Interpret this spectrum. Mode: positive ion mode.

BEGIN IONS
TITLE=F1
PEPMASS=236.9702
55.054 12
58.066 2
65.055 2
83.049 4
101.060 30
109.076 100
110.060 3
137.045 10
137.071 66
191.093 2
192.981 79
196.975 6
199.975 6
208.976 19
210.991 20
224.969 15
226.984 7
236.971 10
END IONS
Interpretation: Neutral losses: CO to 208.976, CO2 to 192.981. No confident formula. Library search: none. RT 178 s.

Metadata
Source: Homo sapiens
Run details: extract: wet; method: LC-MS/MS positive, data-dependent MS2 setting IE2; treatment: vegan diet; material: stool
Project: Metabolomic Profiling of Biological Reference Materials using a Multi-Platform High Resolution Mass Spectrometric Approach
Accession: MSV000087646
